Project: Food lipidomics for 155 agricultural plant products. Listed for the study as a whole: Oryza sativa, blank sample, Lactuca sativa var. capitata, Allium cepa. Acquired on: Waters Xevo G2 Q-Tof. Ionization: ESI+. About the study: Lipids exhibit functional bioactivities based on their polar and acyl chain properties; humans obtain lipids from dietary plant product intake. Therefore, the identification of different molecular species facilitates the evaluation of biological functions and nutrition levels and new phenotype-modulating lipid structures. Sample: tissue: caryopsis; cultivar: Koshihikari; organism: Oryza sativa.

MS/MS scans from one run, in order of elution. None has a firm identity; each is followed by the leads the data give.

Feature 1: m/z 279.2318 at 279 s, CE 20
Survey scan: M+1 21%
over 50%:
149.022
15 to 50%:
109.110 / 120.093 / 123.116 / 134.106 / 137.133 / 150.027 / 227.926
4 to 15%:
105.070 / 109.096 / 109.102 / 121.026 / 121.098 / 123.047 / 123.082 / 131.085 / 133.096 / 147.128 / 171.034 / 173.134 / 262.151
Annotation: Ion formula probably C18H31O2+. The call may need more than this one scan. Much of the strong signal is not assigned to this ion.

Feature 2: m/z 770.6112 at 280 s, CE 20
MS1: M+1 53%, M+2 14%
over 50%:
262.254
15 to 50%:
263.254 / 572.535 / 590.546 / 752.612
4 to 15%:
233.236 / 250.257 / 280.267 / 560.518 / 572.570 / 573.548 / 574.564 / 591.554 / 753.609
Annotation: Likely formula C44H83NO9 ([M+H]+, ion C44H84NO9+). Class: Sphingolipids. Estimated probability 0.89.
Peak formulas, by exact mass: 591.554: C42H71O+ | 262.254: C18H32N+

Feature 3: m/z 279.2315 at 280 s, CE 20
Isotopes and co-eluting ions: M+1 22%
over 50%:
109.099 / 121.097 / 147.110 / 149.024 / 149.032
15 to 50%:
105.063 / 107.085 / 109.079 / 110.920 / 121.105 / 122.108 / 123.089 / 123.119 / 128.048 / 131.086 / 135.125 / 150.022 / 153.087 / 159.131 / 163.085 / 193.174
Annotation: Ion formula probably C18H31O2+. The call may need more than this one scan. Much of the strong signal is not assigned to this ion.

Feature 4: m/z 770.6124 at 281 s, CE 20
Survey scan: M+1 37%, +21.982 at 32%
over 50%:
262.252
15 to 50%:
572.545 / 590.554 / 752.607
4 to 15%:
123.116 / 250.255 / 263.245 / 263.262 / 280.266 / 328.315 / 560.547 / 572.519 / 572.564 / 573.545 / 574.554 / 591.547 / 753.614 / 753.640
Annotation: A weak lead: HexCer 38:2;O3, C44H83NO9, [M+H]+. Estimated probability 0.51.
Peak formulas, by exact mass: 752.607: C44H82NO8+ (loss of H2O) | 591.547: C42H71O+ | 590.554: C38H72NO3+ | 574.554: C38H72NO2+ | 573.545: C35H73O5+ | 572.564: C35H74NO4+ | 280.266: C18H34NO+ | 262.252: C18H32N+ | 250.255: C17H32N+ | 123.116: C9H15+

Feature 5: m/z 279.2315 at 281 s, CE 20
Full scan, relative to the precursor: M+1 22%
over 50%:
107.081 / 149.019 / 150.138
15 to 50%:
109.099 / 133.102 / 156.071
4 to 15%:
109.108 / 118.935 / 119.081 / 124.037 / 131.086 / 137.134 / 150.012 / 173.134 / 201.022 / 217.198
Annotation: Ion formula probably C18H31O2+. The call may need more than this one scan. Much of the strong signal is not assigned to this ion.

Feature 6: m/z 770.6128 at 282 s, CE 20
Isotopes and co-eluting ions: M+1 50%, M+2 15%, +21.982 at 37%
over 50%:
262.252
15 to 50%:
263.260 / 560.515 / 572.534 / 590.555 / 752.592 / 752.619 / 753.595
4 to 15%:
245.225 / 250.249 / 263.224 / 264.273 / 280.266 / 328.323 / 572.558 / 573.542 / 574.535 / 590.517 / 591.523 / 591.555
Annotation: A weak lead: HexCer 38:2;O3, C44H83NO9, [M+H]+. Estimated probability 0.51.
Peak formulas, by exact mass: 590.555: C38H72NO3+ | 590.517: C37H68NO4+ | 574.535: C41H68N+ | 572.558: C35H74NO4+ | 328.323: C20H42NO2+ | 262.252: C18H32N+ | 245.225: C18H29+

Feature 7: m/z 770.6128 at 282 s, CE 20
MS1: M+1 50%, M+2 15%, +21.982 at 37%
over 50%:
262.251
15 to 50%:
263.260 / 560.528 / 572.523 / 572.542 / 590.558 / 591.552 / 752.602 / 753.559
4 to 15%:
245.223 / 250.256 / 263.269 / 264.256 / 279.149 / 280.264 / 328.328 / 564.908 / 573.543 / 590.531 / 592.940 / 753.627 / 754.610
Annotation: Likely the lipid HexCer 38:2;O3 (C44H83NO9, [M+H]+). Estimated probability 0.74.
Peak formulas, by exact mass: 752.602: C44H82NO8+ (loss of H2O) | 591.552: C42H71O+ | 572.542: C38H70NO2+ | 572.523: C34H70NO5+ | 560.528: C33H70NO5+ | 280.264: C18H34NO+ | 262.251: C18H32N+

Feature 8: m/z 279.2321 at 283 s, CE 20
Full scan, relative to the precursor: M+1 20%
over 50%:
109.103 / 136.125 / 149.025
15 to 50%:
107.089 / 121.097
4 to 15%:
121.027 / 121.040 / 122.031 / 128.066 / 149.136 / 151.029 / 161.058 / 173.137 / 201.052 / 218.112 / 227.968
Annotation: Ion formula probably C18H31O2+. The call may need more than this one scan. Much of the strong signal is not assigned to this ion.
